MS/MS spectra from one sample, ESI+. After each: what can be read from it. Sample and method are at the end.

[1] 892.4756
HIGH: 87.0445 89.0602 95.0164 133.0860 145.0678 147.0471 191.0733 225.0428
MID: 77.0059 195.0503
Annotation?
Low-mass fragments fit 89.0602 C4H9O2+, 87.0445 C4H7O2+. Often a marker: 89.0602 (polyethylene glycol unit); isomers are possible. Elutes at 5.8 min.

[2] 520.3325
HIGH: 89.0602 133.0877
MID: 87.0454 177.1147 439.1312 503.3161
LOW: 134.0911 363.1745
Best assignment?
Best ion formula, uncertain: C22H50NO12+. This spectrum alone may not be enough to confirm it. Elutes at 6.0 min.
Fragment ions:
177.1147 C11H15NO+•
89.0602 C4H9O2+
Chance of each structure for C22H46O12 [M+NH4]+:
undecaethylene glycol, OCCOCCOCCOCCOCCOCCOCCOCCOCCOCCOCCO, p=0.51
something else, p=0.49

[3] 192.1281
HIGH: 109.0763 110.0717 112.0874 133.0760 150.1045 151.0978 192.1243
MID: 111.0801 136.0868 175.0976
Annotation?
Not annotated. Elutes at 6.0 min.

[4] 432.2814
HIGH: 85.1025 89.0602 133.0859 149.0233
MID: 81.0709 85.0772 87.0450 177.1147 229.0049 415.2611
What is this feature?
Likely Nonaethylene glycol, OCCOCCOCCOCCOCCOCCOCCOCCOCCO (C18H38O10, [M+NH4]+). Elutes at 6.4 min.
Fragment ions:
177.1147 C11H15NO+•
149.0233 C8H5O3+
133.0859 C6H13O3+ (piece *CCOCCOCCO)
89.0602 C4H9O2+ (piece *CCOCCO)
87.0450 C4H7O2+
81.0709 C6H9+
Chance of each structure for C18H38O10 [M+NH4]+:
Nonaethylene glycol, OCCOCCOCCOCCOCCOCCOCCOCCOCCO, p=0.84
something else, p=0.16

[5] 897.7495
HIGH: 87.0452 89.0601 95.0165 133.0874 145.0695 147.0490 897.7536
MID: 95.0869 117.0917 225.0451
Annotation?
Low-mass fragments fit 117.0917 C6H13O2+, 89.0601 C4H9O2+. Often a marker: 89.0601 (polyethylene glycol unit); isomers are possible. Elutes at 7.2 min.

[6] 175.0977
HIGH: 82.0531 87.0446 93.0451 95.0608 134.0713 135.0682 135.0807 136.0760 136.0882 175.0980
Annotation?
Ion formula C9H11N4+; adduct and structure open. A better scan would help confirm this. Elutes at 7.3 min.
Fragment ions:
175.0980 C9H11N4+ (precursor)
136.0882 C7H10N3+ loss of C2HN
134.0713 C7H8N3+ loss of C2H3N
95.0608 C5H7N2+ loss of C4H4N2
93.0451 C5H5N2+ loss of C4H6N2

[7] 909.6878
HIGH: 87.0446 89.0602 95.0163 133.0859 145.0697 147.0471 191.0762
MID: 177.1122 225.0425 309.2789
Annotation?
Low-mass fragments fit 89.0602 C4H9O2+, 87.0446 C4H7O2+. Often a marker: 89.0602 (polyethylene glycol unit); isomers are possible. Elutes at 7.7 min.

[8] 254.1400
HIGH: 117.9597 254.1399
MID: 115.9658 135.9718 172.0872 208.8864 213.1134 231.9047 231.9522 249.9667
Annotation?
Best ion formula, uncertain: C14H16N5+. This ion alone may not settle the call. Elutes at 7.8 min.

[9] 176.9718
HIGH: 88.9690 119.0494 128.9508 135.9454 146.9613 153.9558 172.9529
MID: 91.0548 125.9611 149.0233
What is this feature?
Likely inorganic or metal-containing ion. Elutes at 8.4 min.

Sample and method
Mass spectrometer: Orbitrap (Q-Exactive)
Study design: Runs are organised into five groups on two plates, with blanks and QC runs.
Run type: blank
MassIVE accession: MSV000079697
